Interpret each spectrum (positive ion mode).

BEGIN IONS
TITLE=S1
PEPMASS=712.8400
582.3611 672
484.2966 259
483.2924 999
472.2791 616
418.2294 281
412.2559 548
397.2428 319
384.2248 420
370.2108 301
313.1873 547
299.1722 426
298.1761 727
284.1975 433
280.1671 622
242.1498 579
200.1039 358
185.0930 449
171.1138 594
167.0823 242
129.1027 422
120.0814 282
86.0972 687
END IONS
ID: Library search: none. No formula scored well. Small ions: 120.0814 C8H10N+, 86.0972 C5H12N+. Elutes at 250 s.

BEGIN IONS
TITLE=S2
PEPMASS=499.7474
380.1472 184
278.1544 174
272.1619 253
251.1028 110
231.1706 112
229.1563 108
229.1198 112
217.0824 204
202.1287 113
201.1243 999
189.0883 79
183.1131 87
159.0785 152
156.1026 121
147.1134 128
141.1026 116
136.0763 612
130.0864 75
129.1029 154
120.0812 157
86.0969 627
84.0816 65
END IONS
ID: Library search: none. No formula scored well. Small ions: 147.1134 C6H15N2O2+, 120.0812 C8H10N+, 86.0969 C5H12N+. Elutes at 247 s.

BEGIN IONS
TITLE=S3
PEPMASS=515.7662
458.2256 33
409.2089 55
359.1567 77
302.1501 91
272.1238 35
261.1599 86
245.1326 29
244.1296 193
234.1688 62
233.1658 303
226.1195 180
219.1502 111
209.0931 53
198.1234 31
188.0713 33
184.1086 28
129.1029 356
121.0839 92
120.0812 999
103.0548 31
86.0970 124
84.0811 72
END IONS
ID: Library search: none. No formula scored well. Small ions: 120.0812 C8H10N+, 86.0970 C5H12N+, 84.0811 C5H10N+. Elutes at 255 s.

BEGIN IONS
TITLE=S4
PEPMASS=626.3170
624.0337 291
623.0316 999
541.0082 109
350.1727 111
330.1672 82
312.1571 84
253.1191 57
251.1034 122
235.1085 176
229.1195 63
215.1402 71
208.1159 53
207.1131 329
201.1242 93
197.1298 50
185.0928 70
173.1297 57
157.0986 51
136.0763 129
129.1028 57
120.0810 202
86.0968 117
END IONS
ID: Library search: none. No formula scored well. Small ions: 120.0810 C8H10N+, 86.0968 C5H12N+. Elutes at 239 s.

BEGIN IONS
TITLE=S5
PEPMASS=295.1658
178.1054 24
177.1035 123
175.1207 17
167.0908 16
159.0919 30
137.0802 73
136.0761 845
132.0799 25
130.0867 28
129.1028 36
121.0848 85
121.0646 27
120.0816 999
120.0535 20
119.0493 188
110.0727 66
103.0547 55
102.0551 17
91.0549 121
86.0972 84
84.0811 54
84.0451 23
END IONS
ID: Fragments: 136.0761 C8H10NO+, 120.0816 C8H10N+. [M+H]+ of C15H22N2O4; probably H-Tyr-Ile-OH, CCC(C)C(NC(=O)C(N)Cc1ccc(O)cc1)C(=O)O or a near isomer. Class: Carboxylic acids and derivatives. Elutes at 208 s.
Ranked candidates for C15H22N2O4 [M+H]+: H-Tyr-Ile-OH, CCC(C)C(NC(=O)C(N)Cc1ccc(O)cc1)C(=O)O (0.15); H-Tyr-Leu-OH, CC(C)CC(NC(=O)C(N)Cc1ccc(O)cc1)C(=O)O (0.09); none of these (0.76)

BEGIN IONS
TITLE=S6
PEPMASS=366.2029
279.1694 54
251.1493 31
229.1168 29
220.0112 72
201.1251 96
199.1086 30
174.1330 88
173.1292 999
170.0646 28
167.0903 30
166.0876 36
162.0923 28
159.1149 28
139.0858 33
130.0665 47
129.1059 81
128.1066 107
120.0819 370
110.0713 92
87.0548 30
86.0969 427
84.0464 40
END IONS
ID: [M+H]+ of C18H27N3O5; a weak lead is Ser-Leu-Phe, CC(C)CC(NC(=O)C(N)CO)C(=O)NC(Cc1ccccc1)C(=O)O or something close to it. Class: Polypeptides. Elutes at 244 s.
Ranked candidates for C18H27N3O5 [M+H]+: Ser-Leu-Phe, CC(C)CC(NC(=O)C(N)CO)C(=O)NC(Cc1ccccc1)C(=O)O (0.26); Ser-Ile-Phe, CCC(C)C(NC(=O)C(N)CO)C(=O)NC(Cc1ccccc1)C(=O)O (0.07); none of these (0.67)

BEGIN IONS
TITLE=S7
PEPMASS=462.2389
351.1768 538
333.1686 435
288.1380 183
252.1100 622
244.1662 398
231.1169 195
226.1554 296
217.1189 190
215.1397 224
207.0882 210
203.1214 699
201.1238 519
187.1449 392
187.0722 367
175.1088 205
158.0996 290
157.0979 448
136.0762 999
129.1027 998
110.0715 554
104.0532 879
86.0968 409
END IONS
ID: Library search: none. No formula scored well. Small ions: 110.0715 C5H8N3+, 86.0968 C5H12N+. Elutes at 212 s.

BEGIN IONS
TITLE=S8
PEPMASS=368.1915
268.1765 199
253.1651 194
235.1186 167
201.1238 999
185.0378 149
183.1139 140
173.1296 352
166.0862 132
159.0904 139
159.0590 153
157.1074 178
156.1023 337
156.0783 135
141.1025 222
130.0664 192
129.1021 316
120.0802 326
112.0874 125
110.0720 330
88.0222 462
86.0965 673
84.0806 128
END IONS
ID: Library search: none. No formula scored well. Small ions: 130.0664 C9H8N+, 86.0965 C5H12N+, 84.0806 C5H10N+. Elutes at 239 s.

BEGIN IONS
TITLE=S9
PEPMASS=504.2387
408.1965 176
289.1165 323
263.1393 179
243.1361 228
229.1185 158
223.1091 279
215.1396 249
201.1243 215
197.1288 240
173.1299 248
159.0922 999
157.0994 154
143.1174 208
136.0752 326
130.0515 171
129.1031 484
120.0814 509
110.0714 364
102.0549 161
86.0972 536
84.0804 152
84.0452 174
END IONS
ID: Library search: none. No formula scored well. Small ions: 159.0922 C10H11N2+, 120.0814 C8H10N+, 86.0972 C5H12N+. Elutes at 234 s.

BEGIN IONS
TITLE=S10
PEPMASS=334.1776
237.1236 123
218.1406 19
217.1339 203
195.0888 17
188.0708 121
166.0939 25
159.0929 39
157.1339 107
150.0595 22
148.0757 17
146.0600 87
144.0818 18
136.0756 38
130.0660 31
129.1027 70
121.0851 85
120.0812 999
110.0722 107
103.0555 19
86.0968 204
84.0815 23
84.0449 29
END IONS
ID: Assigned ions: 237.1236 C12H17N2O3+, 217.1339 C13H17N2O+, 120.0812 C8H10N+, 86.0968 C5H12N+. [M+H]+ of C17H23N3O4; a weak lead is Pro-Phe-Ala, CC(NC(=O)C(Cc1ccccc1)NC(=O)C1CCCN1)C(=O)O or something close to it. Elutes at 216 s.
Ranked candidates for C17H23N3O4 [M+H]+: Pro-Phe-Ala, CC(NC(=O)C(Cc1ccccc1)NC(=O)C1CCCN1)C(=O)O (0.39); none of these (0.61)

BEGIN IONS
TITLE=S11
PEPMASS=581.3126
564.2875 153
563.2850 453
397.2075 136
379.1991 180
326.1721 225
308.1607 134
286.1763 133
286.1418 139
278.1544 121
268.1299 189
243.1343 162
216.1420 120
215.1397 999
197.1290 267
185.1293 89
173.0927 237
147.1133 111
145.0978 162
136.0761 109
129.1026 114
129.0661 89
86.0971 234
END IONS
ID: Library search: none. Formula candidates: C23H45N6O11+ 0.09. Small ions: 173.0927 C7H13N2O3+, 145.0978 C6H13N2O2+, 86.0971 C5H12N+. Elutes at 224 s.

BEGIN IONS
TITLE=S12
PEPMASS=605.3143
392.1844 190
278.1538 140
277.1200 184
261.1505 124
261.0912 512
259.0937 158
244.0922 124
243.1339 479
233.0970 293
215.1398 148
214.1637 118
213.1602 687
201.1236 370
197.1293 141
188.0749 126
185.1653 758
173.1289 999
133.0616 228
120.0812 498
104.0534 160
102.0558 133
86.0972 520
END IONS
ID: Ion formula probably C25H45N6O11+. This spectrum alone may not be enough to confirm it. Elutes at 254 s.

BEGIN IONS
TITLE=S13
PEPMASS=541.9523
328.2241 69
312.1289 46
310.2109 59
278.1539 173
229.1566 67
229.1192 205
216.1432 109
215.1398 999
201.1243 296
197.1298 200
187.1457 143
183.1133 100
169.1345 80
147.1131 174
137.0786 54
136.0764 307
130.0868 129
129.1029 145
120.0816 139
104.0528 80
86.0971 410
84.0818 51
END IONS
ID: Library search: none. No formula scored well. Small ions: 147.1131 C6H15N2O2+, 120.0816 C8H10N+, 86.0971 C5H12N+. Elutes at 252 s.

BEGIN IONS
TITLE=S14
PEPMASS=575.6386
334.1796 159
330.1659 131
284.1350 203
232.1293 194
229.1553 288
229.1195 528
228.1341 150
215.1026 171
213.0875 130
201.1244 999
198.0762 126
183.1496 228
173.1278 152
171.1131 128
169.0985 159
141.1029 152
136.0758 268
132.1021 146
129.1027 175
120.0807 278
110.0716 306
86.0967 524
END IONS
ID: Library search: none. No formula scored well. Small ions: 120.0807 C8H10N+, 110.0716 C5H8N3+, 86.0967 C5H12N+. Elutes at 248 s.

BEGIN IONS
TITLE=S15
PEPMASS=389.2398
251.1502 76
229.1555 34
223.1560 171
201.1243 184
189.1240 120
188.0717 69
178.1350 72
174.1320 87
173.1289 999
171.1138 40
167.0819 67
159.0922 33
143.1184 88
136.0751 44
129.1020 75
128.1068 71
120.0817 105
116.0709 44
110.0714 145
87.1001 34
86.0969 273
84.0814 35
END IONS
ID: Likely formula C17H32N4O6 ([M+H]+, ion C17H33N4O6+). Elutes at 216 s.

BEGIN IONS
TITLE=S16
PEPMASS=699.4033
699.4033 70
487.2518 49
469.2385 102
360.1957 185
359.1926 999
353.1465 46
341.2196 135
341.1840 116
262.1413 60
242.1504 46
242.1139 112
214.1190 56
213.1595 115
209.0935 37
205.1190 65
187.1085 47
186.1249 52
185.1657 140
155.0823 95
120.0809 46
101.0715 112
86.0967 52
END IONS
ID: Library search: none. No formula scored well. Small ions: 101.0715 C4H9N2O+, 86.0967 C5H12N+. Elutes at 221 s.

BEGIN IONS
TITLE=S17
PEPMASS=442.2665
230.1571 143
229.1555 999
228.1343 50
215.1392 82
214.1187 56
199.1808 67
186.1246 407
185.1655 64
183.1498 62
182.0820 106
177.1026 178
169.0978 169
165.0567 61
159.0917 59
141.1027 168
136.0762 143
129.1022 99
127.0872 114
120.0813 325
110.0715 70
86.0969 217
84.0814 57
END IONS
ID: Peaks explained: 229.1555 C11H21N2O3+, 186.1246 C8H16N3O2+, 177.1026 C10H13N2O+, 169.0978 C8H13N2O2+, 120.0813 C8H10N+, 86.0969 C5H12N+. Likely formula C20H35N5O6 ([M+H]+, ion C20H36N5O6+). Elutes at 224 s.
Ranked candidates for C20H35N5O6 [M+H]+: CCC(C)C(NC(=O)C1CCCN1C(=O)C(NC(=O)C(N)CC(N)=O)C(C)C)C(=O)O (in silico) (0.11); CC(C)CC(NC(=O)C1CCCN1C(=O)C(NC(=O)C(N)CC(N)=O)C(C)C)C(=O)O (in silico) (0.07); none of these (0.82)

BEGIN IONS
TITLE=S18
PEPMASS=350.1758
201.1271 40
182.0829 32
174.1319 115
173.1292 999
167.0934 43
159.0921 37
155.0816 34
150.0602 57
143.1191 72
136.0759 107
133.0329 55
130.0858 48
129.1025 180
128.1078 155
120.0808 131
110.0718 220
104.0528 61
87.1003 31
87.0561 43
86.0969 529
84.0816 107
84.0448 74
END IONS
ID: Fragment formulas: 173.1292 C8H17N2O2+, 129.1025 C6H13N2O+, 128.1078 C7H14NO+, 120.0808 C8H10N+, 110.0718 C5H8N3+, 86.0969 C5H12N+. Likely formula C14H27N3O5S ([M+H]+, ion C14H28N3O5S+). Class: Carboxylic acids and derivatives. Elutes at 209 s.
Ranked candidates for C14H27N3O5S [M+H]+: Ser-Leu-Met, CSCCC(NC(=O)C(CC(C)C)NC(=O)C(N)CO)C(=O)O (0.06); Ser-Ile-Met, CCC(C)C(NC(=O)C(N)CO)C(=O)NC(CCSC)C(=O)O (0.05); none of these (0.89)

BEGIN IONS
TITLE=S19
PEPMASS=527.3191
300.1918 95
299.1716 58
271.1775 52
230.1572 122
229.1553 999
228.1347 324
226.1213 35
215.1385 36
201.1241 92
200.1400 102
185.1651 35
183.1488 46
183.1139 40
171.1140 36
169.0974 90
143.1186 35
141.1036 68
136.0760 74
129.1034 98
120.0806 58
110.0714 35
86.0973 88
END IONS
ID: Likely formula C24H42N6O7 ([M+H]+, ion C24H43N6O7+). Elutes at 229 s.

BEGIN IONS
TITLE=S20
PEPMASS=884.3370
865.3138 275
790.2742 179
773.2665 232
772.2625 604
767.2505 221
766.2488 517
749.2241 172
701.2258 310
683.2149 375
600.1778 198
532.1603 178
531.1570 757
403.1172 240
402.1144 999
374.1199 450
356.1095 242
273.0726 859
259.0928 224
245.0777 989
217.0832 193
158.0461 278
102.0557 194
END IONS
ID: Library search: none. No formula scored well. Small ions: 102.0557 C4H8NO2+. Elutes at 247 s.

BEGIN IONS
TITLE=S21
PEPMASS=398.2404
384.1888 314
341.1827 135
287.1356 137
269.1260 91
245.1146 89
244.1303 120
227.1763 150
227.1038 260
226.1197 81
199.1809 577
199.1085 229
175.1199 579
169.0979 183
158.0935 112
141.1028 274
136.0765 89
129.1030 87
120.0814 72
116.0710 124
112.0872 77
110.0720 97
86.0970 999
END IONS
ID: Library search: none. Formula candidates: C18H32N5O5+ 0.14. Small ions: 129.1030 C6H13N2O+, 116.0710 C5H10NO2+, 86.0970 C5H12N+. Elutes at 206 s.

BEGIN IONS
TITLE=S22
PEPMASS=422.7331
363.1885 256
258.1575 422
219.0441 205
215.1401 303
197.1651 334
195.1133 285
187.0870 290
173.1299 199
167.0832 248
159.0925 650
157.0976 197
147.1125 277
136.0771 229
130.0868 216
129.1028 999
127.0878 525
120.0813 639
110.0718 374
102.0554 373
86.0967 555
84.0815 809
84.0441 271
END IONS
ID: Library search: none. No formula scored well. Small ions: 159.0925 C10H11N2+, 120.0813 C8H10N+, 84.0815 C5H10N+. Elutes at 217 s.

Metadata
Species: Kyphosus
Instrument: maXis
Extract: 50% MeOH/H2O
Gut section: pyloric caeca
Method: polar C18, ESI positive, DDA, maXis HD
Material: gut digesta
Study: Fishgut Samples from Kona June 2019
MassIVE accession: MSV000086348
